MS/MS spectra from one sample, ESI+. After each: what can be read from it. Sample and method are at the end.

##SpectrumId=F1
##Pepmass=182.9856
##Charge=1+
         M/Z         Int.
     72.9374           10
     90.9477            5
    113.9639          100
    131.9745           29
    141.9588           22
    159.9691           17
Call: Reads as inorganic or metal-containing ion. Observed at 2.6 min.

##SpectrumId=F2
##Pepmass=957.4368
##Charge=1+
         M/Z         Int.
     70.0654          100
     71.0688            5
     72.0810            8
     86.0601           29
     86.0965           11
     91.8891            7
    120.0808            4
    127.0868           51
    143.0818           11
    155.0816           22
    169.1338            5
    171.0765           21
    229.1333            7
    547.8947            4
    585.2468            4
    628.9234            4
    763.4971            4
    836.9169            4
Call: Low-mass fragments fit 171.0765 C7H11N2O3+, 155.0816 C7H11N2O2+, 143.0818 C6H11N2O2+, 127.0868 C6H11N2O+, 86.0965 C5H12N+, 86.0601 C4H8NO+, 72.0810 C4H10N+, 70.0654 C4H8N+. Commonly read as 70.0654 (proline immonium), though other structures fit. Observed at 2.6 min.

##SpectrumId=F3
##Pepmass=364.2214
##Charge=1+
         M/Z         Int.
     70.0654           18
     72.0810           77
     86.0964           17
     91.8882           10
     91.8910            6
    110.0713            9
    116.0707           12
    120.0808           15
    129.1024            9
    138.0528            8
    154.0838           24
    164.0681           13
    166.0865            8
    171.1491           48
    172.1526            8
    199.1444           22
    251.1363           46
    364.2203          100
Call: Low-mass fragments fit 171.1491 C9H19N2O+, 129.1024 C6H13N2O+, 120.0808 C8H10N+, 116.0707 C5H10NO2+, 110.0713 C5H8N3+, 86.0964 C5H12N+, 72.0810 C4H10N+, 70.0654 C4H8N+. Commonly read as 120.0808 (phenylalanine immonium), 86.0964 (leucine or isoleucine immonium), 70.0654 (proline immonium), though other structures fit. Observed at 2.6 min.

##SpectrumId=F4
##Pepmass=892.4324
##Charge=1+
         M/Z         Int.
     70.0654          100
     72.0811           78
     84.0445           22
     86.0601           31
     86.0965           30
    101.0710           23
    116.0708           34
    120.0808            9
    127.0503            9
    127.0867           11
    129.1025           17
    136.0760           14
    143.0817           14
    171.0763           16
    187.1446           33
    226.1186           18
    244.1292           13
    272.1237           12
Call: Low-mass fragments fit 129.1025 C6H13N2O+, 116.0708 C5H10NO2+, 101.0710 C4H9N2O+, 86.0965 C5H12N+, 86.0601 C4H8NO+, 84.0445 C4H6NO+, 72.0811 C4H10N+, 70.0654 C4H8N+. Commonly read as 86.0965 (leucine or isoleucine immonium), 84.0445 (glutamate or glutamine fragment), 70.0654 (proline immonium), though other structures fit. Observed at 2.6 min.

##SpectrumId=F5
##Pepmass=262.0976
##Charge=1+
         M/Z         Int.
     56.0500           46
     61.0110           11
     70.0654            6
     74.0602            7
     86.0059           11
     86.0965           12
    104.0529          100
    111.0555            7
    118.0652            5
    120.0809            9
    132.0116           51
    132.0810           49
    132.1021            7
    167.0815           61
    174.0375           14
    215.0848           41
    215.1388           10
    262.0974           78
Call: Low-mass fragments fit 167.0815 C8H11N2O2+, 132.0810 C9H10N+, 120.0809 C8H10N+, 111.0555 C5H7N2O+, 70.0654 C4H8N+, 56.0500 C3H6N+. Observed at 2.6 min.

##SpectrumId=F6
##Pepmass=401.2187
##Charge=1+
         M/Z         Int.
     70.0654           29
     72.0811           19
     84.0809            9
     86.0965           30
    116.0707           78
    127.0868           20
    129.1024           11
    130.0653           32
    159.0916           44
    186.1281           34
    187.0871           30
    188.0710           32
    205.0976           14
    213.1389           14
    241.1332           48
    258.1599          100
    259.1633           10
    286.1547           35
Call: Peaks explained: 286.1547 C16H20N3O2+, 258.1599 C15H20N3O+, 241.1332 C15H17N2O+, 186.1281 C13H16N+, 159.0916 C10H11N2+, 116.0707 C5H10NO2+. [M+H]+ of C21H28N4O4; probably CC(C)C(NC(=O)C(N)Cc1c[nH]c2ccccc12)C(=O)N1CCCC1C(=O)O or a near isomer. Likely class: Carboxylic acids and derivatives. Observed at 2.6 min.
Structure candidates for C21H28N4O4 [M+H]+, most likely first: CC(C)C(NC(=O)C(N)Cc1c[nH]c2ccccc12)C(=O)N1CCCC1C(=O)O 75% | something else 25%

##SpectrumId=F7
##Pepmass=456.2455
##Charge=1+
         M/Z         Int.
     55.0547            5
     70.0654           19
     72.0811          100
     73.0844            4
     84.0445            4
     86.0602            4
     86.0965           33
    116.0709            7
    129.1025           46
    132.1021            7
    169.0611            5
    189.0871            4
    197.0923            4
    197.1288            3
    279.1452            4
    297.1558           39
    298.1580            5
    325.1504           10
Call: Ion C20H34N5O7+, likely [M+H]+ of C20H33N5O7; structure open. Observed at 2.6 min.

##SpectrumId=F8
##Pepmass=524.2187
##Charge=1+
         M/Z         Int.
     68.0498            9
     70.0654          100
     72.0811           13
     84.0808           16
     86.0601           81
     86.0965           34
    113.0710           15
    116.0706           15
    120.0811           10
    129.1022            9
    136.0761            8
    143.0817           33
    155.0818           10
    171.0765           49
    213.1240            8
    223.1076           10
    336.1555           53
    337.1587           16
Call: Ion C23H34N5O7S+, likely [M+H]+ of C23H33N5O7S; structure open. Observed at 2.7 min.
Structure candidates for C23H33N5O7S [M+H]+, most likely first: CSCCC(NC(=O)CN)C(=O)N1CC(O)CC1C(=O)NCC(=O)NC(Cc1ccccc1)C(=O)O (in silico) 22% | something else 78%

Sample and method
Sample origin: Prevotella stercorea
Acquired on: Q Exactive
Preparation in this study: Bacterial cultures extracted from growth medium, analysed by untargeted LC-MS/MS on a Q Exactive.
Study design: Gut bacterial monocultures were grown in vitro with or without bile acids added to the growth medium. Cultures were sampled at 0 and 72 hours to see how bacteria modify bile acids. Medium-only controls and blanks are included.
Treatment: no bile acids (control)
Strain: G000235885 | Leyella stercorea DSM 18206
Material: bacterial culture
Time: 72 h
Project: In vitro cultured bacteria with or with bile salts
